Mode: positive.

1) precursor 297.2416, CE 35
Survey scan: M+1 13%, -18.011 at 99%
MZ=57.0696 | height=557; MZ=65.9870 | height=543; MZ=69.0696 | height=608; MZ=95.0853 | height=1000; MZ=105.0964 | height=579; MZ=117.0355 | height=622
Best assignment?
Best ion formula, uncertain: C18H33O3+. RT 9.2 min.
Peak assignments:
- m/z 95.0853 C7H11+
- m/z 69.0696 C5H9+
- m/z 57.0696 C4H9+

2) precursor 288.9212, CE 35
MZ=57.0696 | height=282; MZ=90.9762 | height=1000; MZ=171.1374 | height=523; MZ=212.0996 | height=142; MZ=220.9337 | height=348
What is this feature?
No formula scored well. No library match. RT 9.2 min.

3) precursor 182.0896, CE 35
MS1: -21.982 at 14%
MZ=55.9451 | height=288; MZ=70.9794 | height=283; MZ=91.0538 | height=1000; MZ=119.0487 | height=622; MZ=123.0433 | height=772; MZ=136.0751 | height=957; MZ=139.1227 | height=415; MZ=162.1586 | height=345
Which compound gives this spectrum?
Ion formula C6H13N3NaO2+; adduct and structure open. This ion alone may not settle the call. Some main peaks are unassigned, so the spectrum may be mixed. RT 9.2 min.

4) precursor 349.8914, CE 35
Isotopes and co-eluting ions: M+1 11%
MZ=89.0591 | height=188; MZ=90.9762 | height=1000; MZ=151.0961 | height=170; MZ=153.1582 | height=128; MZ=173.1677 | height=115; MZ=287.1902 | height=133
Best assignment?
Reads as inorganic or metal-containing ion. This scan alone may not settle the call. RT 9.2 min.

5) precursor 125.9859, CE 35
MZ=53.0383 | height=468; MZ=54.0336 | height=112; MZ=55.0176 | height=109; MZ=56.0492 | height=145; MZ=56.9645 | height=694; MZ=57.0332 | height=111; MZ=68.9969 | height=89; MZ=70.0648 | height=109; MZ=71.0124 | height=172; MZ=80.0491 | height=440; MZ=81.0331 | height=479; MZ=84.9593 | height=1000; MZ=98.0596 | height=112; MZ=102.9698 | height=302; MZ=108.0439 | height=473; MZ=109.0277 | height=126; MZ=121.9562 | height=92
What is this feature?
No formula scored well. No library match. The spectrum may be mixed. RT 9.2 min.

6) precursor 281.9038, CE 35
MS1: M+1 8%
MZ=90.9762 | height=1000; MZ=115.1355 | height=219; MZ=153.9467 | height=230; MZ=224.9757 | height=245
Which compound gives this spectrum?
Reads as inorganic or metal-containing ion. RT 9.2 min.

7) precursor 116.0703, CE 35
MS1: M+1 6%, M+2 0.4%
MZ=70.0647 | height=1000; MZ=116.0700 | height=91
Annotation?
[M+H]+ of C5H9NO2, probably Proline, O=C(O)C1CCCN1. This scan alone may not settle the call. RT 9.2 min.
Peak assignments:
- m/z 116.0700 C5H10NO2+ (precursor)
- m/z 70.0647 C4H8N+ pyrrolinium (proline/pyrrolidine immonium)
Possible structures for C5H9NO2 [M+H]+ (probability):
- Proline, O=C(O)C1CCCN1, p=75%
- 2-(prop-1-enylamino)acetic acid, CC=CNCC(=O)O, p=3%
- not listed, p=22%

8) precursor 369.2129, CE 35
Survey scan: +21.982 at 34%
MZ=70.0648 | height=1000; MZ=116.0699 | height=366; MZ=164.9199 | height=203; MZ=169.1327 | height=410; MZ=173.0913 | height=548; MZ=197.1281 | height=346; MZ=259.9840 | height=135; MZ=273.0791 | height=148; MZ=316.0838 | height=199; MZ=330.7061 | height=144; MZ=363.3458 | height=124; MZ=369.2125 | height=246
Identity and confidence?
[M+H]+ of C17H28N4O5; probably Pro-Val-Gly-Pro, CC(C)C(NC(=O)C1CCCN1)C(=O)NCC(=O)N1CCCC1C(=O)O or a near isomer. Class: Polypeptides. RT 9.2 min.
Peak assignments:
- m/z 369.2125 C17H29N4O5+ (precursor)
- m/z 197.1281 C10H17N2O2+
- m/z 173.0913 C7H13N2O3+
- m/z 169.1327 C9H17N2O+
- m/z 116.0699 C5H10NO2+
- m/z 70.0648 C4H8N+
Possible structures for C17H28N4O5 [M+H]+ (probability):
- Pro-Val-Gly-Pro, CC(C)C(NC(=O)C1CCCN1)C(=O)NCC(=O)N1CCCC1C(=O)O, p=70%
- not listed, p=30%

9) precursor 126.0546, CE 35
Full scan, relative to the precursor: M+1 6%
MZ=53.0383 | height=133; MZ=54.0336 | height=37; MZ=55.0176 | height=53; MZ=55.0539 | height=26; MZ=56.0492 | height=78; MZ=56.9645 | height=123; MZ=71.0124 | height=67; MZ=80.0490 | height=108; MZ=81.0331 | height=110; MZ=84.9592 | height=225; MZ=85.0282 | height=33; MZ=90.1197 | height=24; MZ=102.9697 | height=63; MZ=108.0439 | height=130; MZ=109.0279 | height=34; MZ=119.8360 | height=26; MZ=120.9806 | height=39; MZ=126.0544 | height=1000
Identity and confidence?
Ion formula C6H8NO2+; adduct and structure open. May be an in-source fragment. RT 9.2 min.
Peak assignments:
- m/z 126.0544 C6H8NO2+ (precursor)
- m/z 109.0279 C6H5O2+ loss of NH3
- m/z 108.0439 C6H6NO+ loss of H2O
- m/z 85.0282 C4H5O2+ loss of C2H3N
- m/z 81.0331 C5H5O+ loss of CH3NO
- m/z 80.0490 C5H6N+ loss of CH2O2
- m/z 71.0124 C3H3O2+ loss of C3H5N
- m/z 56.0492 C3H6N+ loss of C3H2O2
- m/z 55.0539 C4H7+ loss of C2HNO2
- m/z 55.0176 C3H3O+ loss of C3H5NO
- m/z 54.0336 C3H4N+ loss of C3H4O2
- m/z 53.0383 C4H5+ loss of C2H3NO2

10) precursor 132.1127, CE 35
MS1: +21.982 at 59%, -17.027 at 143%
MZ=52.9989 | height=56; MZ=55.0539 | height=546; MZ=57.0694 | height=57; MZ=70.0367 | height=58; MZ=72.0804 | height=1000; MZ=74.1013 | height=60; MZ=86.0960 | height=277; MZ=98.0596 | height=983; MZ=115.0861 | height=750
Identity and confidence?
Tentatively N-carbamoylputrescine, NCCCCNC(N)=O (C5H13N3O, [M+H]+). Class: Carboximidic acids and derivatives. RT 9.2 min.
Peak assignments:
- m/z 115.0861 C5H11N2O+ loss of NH3
- m/z 72.0804 C4H10N+ loss of CH4N2O
- m/z 57.0694 C4H9+ loss of CH5N3O
- m/z 55.0539 C4H7+ loss of CH7N3O
Possible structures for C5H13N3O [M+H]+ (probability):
- N-carbamoylputrescine, NCCCCNC(N)=O, p=68%
- not listed, p=32%

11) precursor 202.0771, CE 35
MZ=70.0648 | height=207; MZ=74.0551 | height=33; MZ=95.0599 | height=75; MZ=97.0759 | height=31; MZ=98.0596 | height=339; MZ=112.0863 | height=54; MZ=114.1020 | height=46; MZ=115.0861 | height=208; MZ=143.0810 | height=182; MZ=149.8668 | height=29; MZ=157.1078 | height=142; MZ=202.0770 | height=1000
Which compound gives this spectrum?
No formula scored well. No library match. The spectrum may be mixed. RT 9.2 min.

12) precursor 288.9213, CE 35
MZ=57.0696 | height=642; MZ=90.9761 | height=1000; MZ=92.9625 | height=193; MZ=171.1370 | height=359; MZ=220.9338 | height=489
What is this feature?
No formula scored well. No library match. RT 9.2 min.

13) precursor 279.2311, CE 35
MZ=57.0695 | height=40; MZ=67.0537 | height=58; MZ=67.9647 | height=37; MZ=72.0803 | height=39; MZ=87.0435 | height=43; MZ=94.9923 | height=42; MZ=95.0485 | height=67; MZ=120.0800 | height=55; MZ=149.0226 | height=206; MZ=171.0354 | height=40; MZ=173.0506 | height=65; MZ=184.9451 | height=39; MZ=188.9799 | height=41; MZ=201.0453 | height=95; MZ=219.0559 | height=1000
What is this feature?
Best ion formula, uncertain: C18H31O2+. This spectrum alone may not be enough to confirm it. The spectrum may be mixed. RT 9.2 min.

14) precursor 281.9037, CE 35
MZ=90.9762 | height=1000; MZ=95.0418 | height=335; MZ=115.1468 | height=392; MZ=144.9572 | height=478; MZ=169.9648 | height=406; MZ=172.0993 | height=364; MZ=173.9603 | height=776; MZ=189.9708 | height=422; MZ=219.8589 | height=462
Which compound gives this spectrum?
Reads as inorganic or metal-containing ion. RT 9.2 min.

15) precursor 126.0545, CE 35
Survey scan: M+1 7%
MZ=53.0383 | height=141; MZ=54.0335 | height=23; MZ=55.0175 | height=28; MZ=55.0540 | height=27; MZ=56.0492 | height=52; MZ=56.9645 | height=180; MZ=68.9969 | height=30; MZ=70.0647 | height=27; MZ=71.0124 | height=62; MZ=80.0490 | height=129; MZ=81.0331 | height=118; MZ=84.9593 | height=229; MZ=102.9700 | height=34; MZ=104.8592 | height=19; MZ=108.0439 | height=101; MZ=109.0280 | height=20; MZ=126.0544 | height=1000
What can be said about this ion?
Ion formula C6H8NO2+; adduct and structure open. May be an in-source fragment. RT 9.2 min.
Peak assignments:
- m/z 126.0544 C6H8NO2+ (precursor)
- m/z 109.0280 C6H5O2+ loss of NH3
- m/z 108.0439 C6H6NO+ loss of H2O
- m/z 81.0331 C5H5O+ loss of CH3NO
- m/z 80.0490 C5H6N+ loss of CH2O2
- m/z 71.0124 C3H3O2+ loss of C3H5N
- m/z 70.0647 C4H8N+ loss of C2O2
- m/z 68.9969 C3HO2+ loss of C3H7N
- m/z 56.0492 C3H6N+ loss of C3H2O2
- m/z 55.0540 C4H7+ loss of C2HNO2
- m/z 55.0175 C3H3O+ loss of C3H5NO
- m/z 54.0335 C3H4N+ loss of C3H4O2
- m/z 53.0383 C4H5+ loss of C2H3NO2

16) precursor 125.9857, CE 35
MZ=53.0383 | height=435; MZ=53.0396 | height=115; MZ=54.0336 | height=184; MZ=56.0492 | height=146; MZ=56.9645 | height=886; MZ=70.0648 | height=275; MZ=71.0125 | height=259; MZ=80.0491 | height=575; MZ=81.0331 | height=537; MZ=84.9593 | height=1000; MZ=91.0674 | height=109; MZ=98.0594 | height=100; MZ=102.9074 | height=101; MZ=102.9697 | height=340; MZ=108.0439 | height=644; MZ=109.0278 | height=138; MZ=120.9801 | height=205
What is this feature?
No formula scored well. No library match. The spectrum may be mixed. RT 9.3 min.

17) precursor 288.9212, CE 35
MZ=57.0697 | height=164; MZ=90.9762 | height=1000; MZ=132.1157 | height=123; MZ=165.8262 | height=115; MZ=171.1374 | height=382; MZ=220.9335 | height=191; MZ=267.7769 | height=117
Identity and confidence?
No formula scored well. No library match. RT 9.3 min.

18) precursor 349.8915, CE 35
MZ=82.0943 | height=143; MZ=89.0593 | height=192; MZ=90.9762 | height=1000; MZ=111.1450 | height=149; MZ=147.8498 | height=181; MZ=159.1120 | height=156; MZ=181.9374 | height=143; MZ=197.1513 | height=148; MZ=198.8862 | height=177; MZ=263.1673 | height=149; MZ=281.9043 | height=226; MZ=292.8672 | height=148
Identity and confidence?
Reads as inorganic or metal-containing ion. This scan alone may not settle the call. RT 9.3 min.

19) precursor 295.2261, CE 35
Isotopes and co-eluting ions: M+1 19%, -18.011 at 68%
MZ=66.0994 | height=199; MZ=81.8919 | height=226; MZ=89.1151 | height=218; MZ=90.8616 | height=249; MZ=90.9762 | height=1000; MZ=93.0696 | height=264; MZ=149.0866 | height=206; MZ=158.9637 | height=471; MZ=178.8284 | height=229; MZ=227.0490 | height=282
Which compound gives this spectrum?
Best ion formula, uncertain: C18H31O3+. This scan alone may not settle the call. Some main peaks are unassigned, so the spectrum may be mixed. RT 9.3 min.

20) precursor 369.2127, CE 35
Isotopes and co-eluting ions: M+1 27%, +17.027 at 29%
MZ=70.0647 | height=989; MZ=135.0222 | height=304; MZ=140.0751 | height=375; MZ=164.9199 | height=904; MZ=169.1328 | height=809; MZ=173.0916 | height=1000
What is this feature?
[M+H]+ of C17H28N4O5; a weak lead is Pro-Val-Gly-Pro, CC(C)C(NC(=O)C1CCCN1)C(=O)NCC(=O)N1CCCC1C(=O)O or something close to it. Class: Polypeptides. This scan alone may not settle the call. RT 9.3 min.
Peak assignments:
- m/z 173.0916 C7H13N2O3+
- m/z 169.1328 C9H17N2O+
- m/z 70.0647 C4H8N+
Possible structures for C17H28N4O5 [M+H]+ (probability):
- Pro-Val-Gly-Pro, CC(C)C(NC(=O)C1CCCN1)C(=O)NCC(=O)N1CCCC1C(=O)O, p=66%
- not listed, p=34%

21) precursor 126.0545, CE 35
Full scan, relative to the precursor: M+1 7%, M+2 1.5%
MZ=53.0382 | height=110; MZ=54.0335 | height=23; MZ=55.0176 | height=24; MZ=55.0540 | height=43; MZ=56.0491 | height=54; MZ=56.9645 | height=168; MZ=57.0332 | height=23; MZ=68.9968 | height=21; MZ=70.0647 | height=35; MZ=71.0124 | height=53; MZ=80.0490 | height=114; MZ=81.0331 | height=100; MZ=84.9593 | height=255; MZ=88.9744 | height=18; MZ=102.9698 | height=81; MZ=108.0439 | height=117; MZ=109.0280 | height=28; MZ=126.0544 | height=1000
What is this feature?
C6H8NO2+; most likely C6H7NO2 as [M+H]+. No structure assigned. RT 9.3 min.
Peak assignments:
- m/z 126.0544 C6H8NO2+ (precursor)
- m/z 109.0280 C6H5O2+ loss of NH3
- m/z 108.0439 C6H6NO+ loss of H2O
- m/z 81.0331 C5H5O+ loss of CH3NO
- m/z 80.0490 C5H6N+ loss of CH2O2
- m/z 71.0124 C3H3O2+ loss of C3H5N
- m/z 70.0647 C4H8N+ loss of C2O2
- m/z 68.9968 C3HO2+ loss of C3H7N
- m/z 57.0332 C3H5O+ loss of C3H3NO
- m/z 56.0491 C3H6N+ loss of C3H2O2
- m/z 55.0540 C4H7+ loss of C2HNO2
- m/z 55.0176 C3H3O+ loss of C3H5NO
- m/z 54.0335 C3H4N+ loss of C3H4O2
- m/z 53.0382 C4H5+ loss of C2H3NO2
Possible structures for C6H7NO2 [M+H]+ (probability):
- 2-methyl-4H-1,4-oxazepin-5-one, CC1=CNC(=O)C=CO1, p=5%
- 5-hydroxy-2-methyl-3H-pyridin-4-one, CC1=NC=C(O)C(=O)C1, p=4%
- 5-hydroxy-6-methyl-3H-pyridin-4-one, CC1=C(O)C(=O)CC=N1, p=3%
- not listed, p=88%

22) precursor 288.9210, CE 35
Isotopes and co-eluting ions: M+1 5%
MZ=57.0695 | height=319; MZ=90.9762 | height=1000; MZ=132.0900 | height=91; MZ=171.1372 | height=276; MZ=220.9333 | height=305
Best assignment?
No formula scored well. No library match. RT 9.3 min.

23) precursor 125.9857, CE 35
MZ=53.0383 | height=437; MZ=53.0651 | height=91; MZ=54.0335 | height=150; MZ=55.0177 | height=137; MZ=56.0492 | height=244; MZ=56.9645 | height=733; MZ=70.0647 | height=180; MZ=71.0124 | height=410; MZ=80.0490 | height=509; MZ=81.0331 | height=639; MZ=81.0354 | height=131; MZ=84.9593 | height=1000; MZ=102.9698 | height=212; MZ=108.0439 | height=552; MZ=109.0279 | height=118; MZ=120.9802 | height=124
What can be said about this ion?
No formula scored well. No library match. The spectrum may be mixed. RT 9.3 min.

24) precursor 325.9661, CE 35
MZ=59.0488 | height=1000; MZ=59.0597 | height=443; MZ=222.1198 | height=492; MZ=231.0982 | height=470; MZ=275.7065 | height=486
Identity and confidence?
Best ion formula, uncertain: C7H10ClKNO9+. This scan alone may not settle the call. The spectrum may be mixed. RT 9.3 min.

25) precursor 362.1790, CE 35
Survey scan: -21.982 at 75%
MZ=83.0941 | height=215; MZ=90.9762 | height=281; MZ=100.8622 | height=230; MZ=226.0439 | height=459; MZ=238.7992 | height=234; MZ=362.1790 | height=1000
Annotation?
Best ion formula, uncertain: C15H25N5NaO4+. This scan alone may not settle the call. Some main peaks are unassigned, so the spectrum may be mixed. RT 9.3 min.

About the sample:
Source: Homo sapiens
MS platform: Obitrap ID-X Tribrid
Method: HILIC, positive ESI, metabolomics
Decomposition stage: Skeletonised
Clinical group: deceased body donor
Time: 872 days post-mortem
Material: tibial bone
Dataset: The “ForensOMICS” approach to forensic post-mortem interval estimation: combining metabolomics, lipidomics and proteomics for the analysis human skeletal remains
